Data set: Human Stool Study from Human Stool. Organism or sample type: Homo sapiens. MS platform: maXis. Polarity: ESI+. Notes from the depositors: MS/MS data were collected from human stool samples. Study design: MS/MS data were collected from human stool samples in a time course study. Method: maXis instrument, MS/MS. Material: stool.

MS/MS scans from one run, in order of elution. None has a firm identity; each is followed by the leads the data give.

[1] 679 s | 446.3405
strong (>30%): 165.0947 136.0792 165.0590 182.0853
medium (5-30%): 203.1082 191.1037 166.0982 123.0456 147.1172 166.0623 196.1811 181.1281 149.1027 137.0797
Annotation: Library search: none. No confident formula.

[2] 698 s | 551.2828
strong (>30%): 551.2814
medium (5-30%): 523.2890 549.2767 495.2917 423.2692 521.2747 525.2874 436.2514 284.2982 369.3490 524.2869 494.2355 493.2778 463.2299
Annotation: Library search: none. No confident formula. Precursor loses CO to 523.2890, CH2O to 521.2747.

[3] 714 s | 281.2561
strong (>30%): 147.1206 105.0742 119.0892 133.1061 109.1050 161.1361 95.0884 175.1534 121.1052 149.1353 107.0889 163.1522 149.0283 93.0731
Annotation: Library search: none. No confident formula.

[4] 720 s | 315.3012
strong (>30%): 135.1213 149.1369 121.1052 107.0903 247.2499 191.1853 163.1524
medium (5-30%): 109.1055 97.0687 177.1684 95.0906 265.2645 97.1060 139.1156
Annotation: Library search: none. No confident formula.

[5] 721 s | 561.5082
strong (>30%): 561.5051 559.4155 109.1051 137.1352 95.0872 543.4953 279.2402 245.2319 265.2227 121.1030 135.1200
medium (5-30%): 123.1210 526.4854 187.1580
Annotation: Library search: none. No confident formula. Precursor loses H2O to 543.4953. Fragments with one fitting formula: 121.1030 C9H13+, 95.0872 C7H11+.

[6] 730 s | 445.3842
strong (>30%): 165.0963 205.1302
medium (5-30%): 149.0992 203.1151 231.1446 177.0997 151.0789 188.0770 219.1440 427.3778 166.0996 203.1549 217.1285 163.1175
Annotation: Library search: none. No confident formula. Precursor loses H2O to 427.3778.

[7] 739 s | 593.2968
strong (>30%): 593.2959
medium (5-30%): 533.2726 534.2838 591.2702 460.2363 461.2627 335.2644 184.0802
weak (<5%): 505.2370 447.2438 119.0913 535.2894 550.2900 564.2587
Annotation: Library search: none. No confident formula. Precursor loses HNCO to 550.2900, C2H4O2 to 533.2726, C6H10O4 to 447.2438.

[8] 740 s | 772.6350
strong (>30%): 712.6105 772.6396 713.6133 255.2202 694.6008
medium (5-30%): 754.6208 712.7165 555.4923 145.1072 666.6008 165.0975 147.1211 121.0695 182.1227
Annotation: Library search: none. No confident formula. Precursor loses H2O to 754.6208, C2H4O2 to 712.6105.

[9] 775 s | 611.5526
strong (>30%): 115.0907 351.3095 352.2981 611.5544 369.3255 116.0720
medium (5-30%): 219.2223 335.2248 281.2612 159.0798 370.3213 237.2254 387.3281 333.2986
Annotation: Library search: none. No confident formula. Fragments with one fitting formula: 116.0720 C5H10NO2+.

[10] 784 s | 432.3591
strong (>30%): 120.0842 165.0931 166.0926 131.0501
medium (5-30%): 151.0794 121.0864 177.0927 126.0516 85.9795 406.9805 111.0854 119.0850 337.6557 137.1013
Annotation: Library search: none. No confident formula.

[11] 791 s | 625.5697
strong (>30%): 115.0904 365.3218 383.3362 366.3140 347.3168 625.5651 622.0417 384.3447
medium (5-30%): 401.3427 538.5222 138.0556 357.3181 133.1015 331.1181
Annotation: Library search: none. No confident formula.

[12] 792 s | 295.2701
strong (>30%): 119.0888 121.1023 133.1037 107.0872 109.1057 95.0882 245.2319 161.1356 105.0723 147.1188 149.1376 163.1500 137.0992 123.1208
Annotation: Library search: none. No confident formula.

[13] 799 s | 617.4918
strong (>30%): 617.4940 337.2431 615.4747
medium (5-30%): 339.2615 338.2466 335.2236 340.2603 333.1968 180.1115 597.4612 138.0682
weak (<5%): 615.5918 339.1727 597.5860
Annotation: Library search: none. No confident formula.

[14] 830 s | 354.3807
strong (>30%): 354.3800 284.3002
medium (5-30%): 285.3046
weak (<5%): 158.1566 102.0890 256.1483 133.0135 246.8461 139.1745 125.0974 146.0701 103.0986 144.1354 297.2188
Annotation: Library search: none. No confident formula. Fragments with one fitting formula: 103.0986 C3H11N4+.

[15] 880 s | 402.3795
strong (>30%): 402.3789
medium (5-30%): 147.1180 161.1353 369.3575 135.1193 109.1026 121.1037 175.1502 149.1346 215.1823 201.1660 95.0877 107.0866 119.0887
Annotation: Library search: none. No confident formula. Fragments with one fitting formula: 109.1026 C8H13+, 107.0866 C8H11+.

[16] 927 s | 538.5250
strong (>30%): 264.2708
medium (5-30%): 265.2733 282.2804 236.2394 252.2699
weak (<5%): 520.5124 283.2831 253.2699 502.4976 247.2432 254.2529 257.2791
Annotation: Tentatively the lipid Cer 34:1;O2 (C34H67NO3, [M+H]+). A better scan would help confirm this.
Peak formulas, by exact mass: 236.2394 C16H30N+; 252.2699 C17H34N+; 264.2708 C18H34N+; 282.2804 C18H36NO+; 520.5124 C34H66NO2+ (loss of H2O)

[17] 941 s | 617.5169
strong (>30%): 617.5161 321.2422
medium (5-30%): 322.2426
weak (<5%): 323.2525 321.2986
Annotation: Likely formula C37H70O5 ([M+Na]+, ion C37H70NaO5+). A better scan would help confirm this.
Peak formulas, by exact mass: 323.2525 C18H36NaO3+; 617.5161 precursor

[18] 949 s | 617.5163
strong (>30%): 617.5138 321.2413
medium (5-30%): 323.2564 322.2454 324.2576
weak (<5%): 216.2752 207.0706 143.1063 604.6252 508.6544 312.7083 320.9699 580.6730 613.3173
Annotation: Likely formula C37H70O5 ([M+Na]+, ion C37H70NaO5+). A better scan would help confirm this.

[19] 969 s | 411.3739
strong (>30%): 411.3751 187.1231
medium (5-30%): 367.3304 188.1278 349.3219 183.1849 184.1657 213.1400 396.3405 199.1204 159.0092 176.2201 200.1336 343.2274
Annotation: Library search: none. Tentative formulas, best first: C28H47N2+ (27% of fragment height).

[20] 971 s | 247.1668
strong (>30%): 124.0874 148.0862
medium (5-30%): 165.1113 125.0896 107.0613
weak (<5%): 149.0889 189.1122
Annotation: Tentative composition C12H19N6+.
Peak formulas, by exact mass: 107.0613 C6H7N2+; 124.0874 C6H10N3+; 148.0862 C8H10N3+ (loss of C4H9N3); 189.1122 C10H13N4+ (loss of C2H6N2)

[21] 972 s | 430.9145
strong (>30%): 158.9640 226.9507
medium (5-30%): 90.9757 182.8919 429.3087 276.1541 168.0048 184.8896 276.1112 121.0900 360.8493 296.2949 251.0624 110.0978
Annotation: Likely inorganic or metal-containing ion. A better scan would help confirm this.

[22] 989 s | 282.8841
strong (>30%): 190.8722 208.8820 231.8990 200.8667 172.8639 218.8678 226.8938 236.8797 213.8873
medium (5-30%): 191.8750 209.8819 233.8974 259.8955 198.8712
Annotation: Likely inorganic or metal-containing ion. A better scan would help confirm this.

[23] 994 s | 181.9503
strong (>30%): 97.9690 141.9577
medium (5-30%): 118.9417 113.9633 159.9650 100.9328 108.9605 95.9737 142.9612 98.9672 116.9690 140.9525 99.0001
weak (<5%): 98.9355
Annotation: Likely inorganic or metal-containing ion.

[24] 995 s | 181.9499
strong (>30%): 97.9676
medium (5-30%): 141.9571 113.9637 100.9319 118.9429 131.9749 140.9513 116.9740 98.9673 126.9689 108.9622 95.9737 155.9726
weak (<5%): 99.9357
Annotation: Likely inorganic or metal-containing ion.

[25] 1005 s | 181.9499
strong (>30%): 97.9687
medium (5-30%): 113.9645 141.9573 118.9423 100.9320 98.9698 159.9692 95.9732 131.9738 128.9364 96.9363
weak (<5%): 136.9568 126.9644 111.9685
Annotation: Likely inorganic or metal-containing ion.

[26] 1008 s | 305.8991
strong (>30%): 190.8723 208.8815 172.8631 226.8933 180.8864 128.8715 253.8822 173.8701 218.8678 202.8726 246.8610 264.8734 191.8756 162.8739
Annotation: Likely inorganic or metal-containing ion. A better scan would help confirm this.

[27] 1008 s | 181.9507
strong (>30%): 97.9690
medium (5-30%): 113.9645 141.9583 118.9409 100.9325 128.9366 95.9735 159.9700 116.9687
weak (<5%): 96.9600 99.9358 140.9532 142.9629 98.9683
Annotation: Likely inorganic or metal-containing ion.

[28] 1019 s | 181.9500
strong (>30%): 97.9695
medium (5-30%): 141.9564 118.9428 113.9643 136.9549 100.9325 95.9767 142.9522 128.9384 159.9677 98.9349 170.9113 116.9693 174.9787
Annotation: Likely inorganic or metal-containing ion.
